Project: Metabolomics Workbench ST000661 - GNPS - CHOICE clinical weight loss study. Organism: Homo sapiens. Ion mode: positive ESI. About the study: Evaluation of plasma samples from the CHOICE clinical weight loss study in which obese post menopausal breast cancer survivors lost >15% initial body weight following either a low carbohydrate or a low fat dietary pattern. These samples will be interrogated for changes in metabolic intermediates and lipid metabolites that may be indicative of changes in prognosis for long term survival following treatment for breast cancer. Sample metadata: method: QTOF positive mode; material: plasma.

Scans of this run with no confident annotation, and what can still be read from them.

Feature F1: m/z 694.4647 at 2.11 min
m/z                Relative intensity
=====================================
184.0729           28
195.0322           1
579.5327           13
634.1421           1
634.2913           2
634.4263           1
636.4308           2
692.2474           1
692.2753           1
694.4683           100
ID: Ion formula probably C35H69NO10P+. Confidence 0.58.
Peak assignments: m/z 184.0729 C5H15NO4P+ | m/z 694.4683 precursor

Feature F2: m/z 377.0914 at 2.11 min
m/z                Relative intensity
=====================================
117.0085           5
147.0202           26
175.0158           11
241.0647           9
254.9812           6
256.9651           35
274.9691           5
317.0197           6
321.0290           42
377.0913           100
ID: Probably not a sample metabolite as such: iron adduct ion, FeC17H23NO5+. Confidence 0.82.

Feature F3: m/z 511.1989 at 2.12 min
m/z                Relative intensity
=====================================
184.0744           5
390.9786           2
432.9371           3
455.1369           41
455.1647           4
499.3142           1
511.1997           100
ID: C23H38NaO7P2+; most likely C23H38O7P2 as [M+Na]+. No structure assigned. Another ion of the same compound would help confirm this. Confidence 0.75.
Peak assignments: m/z 455.1369 C19H30NaO7P2+ (loss of C4H8) | m/z 511.1997 precursor

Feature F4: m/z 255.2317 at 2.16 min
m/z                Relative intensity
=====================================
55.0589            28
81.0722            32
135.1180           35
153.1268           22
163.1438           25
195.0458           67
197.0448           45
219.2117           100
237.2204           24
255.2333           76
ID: C16H31O2+; most likely C16H30O2 as [M+H]+. No structure assigned.

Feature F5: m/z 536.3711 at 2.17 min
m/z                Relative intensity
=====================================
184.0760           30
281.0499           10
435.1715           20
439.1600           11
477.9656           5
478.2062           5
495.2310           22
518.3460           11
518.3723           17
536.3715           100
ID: Probably LPC 19:1, C27H54NO7P, as [M+H]+.

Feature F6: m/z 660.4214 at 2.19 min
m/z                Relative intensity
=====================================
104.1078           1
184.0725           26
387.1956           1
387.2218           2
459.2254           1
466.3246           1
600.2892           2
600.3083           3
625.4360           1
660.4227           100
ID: Probably PS O-28:3, C34H62NO9P, as [M+H]+. Confidence 0.72.
Peak assignments: m/z 184.0725 C5H15NO4P+ | m/z 660.4227 precursor

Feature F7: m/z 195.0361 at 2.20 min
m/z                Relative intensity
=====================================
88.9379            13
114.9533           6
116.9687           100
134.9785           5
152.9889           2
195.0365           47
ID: Likely inorganic or metal-containing ion. Confidence 0.80.

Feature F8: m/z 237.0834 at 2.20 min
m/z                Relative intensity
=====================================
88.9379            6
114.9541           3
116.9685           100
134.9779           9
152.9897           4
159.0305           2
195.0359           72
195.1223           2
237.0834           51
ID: Probably not a sample metabolite as such: calcium adduct ion, CaC8H21O3S+. Confidence 0.93.

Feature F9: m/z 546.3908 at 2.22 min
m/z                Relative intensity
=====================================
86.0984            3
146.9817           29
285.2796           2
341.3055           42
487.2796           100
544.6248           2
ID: Ion formula probably C27H58NNaO6P+.

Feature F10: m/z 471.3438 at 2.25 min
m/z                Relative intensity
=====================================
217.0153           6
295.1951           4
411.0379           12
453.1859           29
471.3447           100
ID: Ion formula probably C28H48NaO4+. Another ion of the same compound would help confirm this.

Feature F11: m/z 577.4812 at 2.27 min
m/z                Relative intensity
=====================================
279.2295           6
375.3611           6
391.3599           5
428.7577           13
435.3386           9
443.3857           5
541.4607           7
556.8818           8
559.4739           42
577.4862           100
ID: C36H65O5+; most likely C36H64O5 as [M+H]+. No structure assigned. Confidence 0.75.
Peak assignments: m/z 375.3611 C26H47O+ | m/z 541.4607 C36H61O3+ (loss of 2 H2O) | m/z 559.4739 C36H63O4+ (loss of H2O) | m/z 577.4862 precursor

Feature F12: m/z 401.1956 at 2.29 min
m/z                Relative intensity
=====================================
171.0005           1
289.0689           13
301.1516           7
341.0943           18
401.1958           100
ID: Ion formula C21H30NaO6+; adduct and structure open. A better scan would help confirm this.

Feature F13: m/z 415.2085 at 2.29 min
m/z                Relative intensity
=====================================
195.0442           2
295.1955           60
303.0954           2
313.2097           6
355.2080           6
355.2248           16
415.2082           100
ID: Ion formula probably C22H32NaO6+. Another ion of the same compound would help confirm this.

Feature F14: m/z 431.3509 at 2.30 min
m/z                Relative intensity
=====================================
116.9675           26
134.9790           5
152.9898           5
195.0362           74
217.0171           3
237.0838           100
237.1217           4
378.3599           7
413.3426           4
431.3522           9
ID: Ion formula probably C28H47O3+. A better scan would help confirm this. Some main peaks are unassigned, so the spectrum may be mixed.

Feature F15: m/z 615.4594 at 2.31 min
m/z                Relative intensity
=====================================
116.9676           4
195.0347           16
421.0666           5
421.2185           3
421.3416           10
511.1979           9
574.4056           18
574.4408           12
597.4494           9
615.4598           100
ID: Ion formula probably C36H64NaO6+. Another ion of the same compound would help confirm this.

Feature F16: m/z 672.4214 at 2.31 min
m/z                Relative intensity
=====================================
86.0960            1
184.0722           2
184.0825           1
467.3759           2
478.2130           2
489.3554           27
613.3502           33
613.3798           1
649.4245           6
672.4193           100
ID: Ion formula probably C33H64NNaO9P+. Confidence 0.65.
Peak assignments: m/z 613.3502 C30H55NaO9P+ (loss of C3H9N) | m/z 672.4193 precursor

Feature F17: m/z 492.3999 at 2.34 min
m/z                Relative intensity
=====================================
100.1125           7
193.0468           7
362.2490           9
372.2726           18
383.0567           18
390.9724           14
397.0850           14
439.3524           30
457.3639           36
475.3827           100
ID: Losses from the precursor: H2O + NH3 to 457.3639. Small ions: 100.1125 C6H14N+. No formula scored well. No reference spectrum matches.

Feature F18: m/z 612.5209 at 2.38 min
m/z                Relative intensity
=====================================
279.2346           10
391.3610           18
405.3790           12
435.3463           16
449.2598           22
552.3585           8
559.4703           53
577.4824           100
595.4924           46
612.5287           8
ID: Ion formula probably C36H70NO6+. Another ion of the same compound would help confirm this. Confidence 0.68.
Peak assignments: m/z 559.4703 C36H63O4+ (loss of 2 H2O + NH3) | m/z 577.4824 C36H65O5+ (loss of H2O + NH3) | m/z 595.4924 C36H67O6+ (loss of NH3)

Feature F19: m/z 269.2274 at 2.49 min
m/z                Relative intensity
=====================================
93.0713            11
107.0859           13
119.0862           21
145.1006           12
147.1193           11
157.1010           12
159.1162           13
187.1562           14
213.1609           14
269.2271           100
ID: Ion formula probably C20H29+.

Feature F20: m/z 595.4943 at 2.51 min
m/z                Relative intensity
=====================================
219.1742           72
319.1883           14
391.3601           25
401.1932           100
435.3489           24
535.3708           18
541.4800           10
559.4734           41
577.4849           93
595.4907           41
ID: C36H67O6+; most likely C36H66O6 as [M+H]+. No structure assigned. A better scan would help confirm this. Confidence 0.81.
Peak assignments: m/z 219.1742 C15H23O+ | m/z 435.3489 C27H47O4+ | m/z 541.4800 C33H65O5+ (loss of C3H2O) | m/z 559.4734 C36H63O4+ (loss of 2 H2O) | m/z 577.4849 C36H65O5+ (loss of H2O) | m/z 595.4907 precursor
Candidates for C36H66O6 [M+H]+, with the chance of each: 4% CCCCCCC(O)CC=CCCCCCCC(C(=O)O)C(=CCC(O)CCCCCC)CCCCCCCC(=O)O | 3% CCCCCCC(O)CC=CCCCCCCC(C(=O)O)C(=CCCCCCCCCO)CCCCCCCC(=O)O | 93% not listed

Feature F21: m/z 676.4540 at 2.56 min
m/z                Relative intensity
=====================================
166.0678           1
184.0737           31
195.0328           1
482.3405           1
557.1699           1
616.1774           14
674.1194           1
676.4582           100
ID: Ion formula probably C35H67NO9P+. Confidence 0.59.
Peak assignments: m/z 184.0737 C5H15NO4P+ | m/z 482.3405 C27H49NO4P+ | m/z 676.4582 precursor

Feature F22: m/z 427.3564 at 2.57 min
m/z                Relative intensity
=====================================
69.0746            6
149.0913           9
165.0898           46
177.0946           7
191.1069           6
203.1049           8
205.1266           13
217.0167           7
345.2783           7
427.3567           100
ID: Ion formula probably C29H47O2+. A better scan would help confirm this.

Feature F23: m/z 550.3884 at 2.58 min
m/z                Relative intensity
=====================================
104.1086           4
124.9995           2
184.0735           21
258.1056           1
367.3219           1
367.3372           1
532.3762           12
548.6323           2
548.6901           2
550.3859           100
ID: Tentatively the lipid LPC 20:1 (C28H56NO7P, [M+H]+). Confidence 0.56.
Peak assignments: m/z 124.9995 C2H6O4P+ | m/z 184.0735 C5H15NO4P+ | m/z 532.3762 C28H55NO6P+ (loss of H2O) | m/z 550.3859 precursor

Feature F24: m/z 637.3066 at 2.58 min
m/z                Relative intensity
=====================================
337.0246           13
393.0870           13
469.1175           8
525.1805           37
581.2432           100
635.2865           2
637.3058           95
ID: Ion formula probably C33H51O8P2+. Another ion of the same compound would help confirm this. Confidence 0.74.
Peak assignments: m/z 393.0870 C15H23O8P2+ | m/z 469.1175 C21H27O8P2+ | m/z 525.1805 C25H35O8P2+ | m/z 581.2432 C29H43O8P2+ (loss of C4H8) | m/z 637.3058 precursor

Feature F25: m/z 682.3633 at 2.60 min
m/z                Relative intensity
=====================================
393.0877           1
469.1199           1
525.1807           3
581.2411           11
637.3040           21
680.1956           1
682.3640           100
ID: Losses from the precursor: C2H7N to 637.3040. Ranked ion formulas (unconfirmed): C31H56NO15+ (93% of fragment height). If C31H56NO15+: assigned ions: 637.3040 C29H49O15+, 581.2411 C25H41O15+, 525.1807 C21H33O15+. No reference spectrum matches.

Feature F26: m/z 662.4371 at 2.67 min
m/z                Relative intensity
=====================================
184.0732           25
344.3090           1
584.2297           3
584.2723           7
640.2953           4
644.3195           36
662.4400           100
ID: Ion formula probably C34H65NO9P+. A better scan would help confirm this.

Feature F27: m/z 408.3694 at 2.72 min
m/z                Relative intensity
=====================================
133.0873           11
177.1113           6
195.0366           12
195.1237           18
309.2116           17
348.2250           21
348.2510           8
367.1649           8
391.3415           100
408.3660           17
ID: [M+NH4]+ of C22H46O5; a weak lead is 2-[2-[2-(2-tetradecoxyethoxy)ethoxy]ethoxy]ethanol, CCCCCCCCCCCCCCOCCOCCOCCOCCO or something close to it. Class: Organooxygen compounds. Confidence 0.59.
Peak assignments: m/z 195.1237 C8H19O5+ | m/z 391.3415 C22H47O5+ (loss of NH3) | m/z 408.3660 precursor
Candidates for C22H46O5 [M+NH4]+, with the chance of each: 59% 2-[2-[2-(2-tetradecoxyethoxy)ethoxy]ethoxy]ethanol, CCCCCCCCCCCCCCOCCOCCOCCOCCO | 41% not listed

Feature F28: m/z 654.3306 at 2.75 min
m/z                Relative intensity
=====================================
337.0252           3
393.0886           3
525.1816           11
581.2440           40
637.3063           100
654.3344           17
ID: Tentatively CC(C)(C)c1ccc(OP2(=O)OCC3(CO2)COP(=O)(Oc2ccc(C(C)(C)C)cc2C(C)(C)C)OC3)c(C(C)(C)C)c1 (C33H50O8P2, [M+NH4]+). Confidence 0.63.
Peak assignments: m/z 525.1816 C25H35O8P2+ | m/z 581.2440 C29H43O8P2+ (loss of C4H11N) | m/z 637.3063 C33H51O8P2+ (loss of NH3) | m/z 654.3344 precursor
Candidates for C33H50O8P2 [M+NH4]+, with the chance of each: 63% CC(C)(C)c1ccc(OP2(=O)OCC3(CO2)COP(=O)(Oc2ccc(C(C)(C)C)cc2C(C)(C)C)OC3)c(C(C)(C)C)c1 | 37% not listed

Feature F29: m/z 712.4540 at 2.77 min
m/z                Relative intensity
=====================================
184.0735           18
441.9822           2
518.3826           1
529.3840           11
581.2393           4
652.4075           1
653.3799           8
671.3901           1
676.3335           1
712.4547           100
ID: C38H67NO9P+; most likely C38H68NO10P as [M+H-H2O]+. No structure assigned. Confidence 0.73.
Peak assignments: m/z 184.0735 C5H15NO4P+ | m/z 518.3826 C31H52NO5+ | m/z 653.3799 C35H58O9P+ (loss of C3H9N) | m/z 712.4547 precursor

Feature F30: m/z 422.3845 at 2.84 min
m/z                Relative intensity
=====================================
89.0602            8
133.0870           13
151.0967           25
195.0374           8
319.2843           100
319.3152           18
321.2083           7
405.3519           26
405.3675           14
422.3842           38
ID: Small ions: 133.0870 C6H13O3+, 89.0602 C4H9O2+. No formula scored well. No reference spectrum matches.
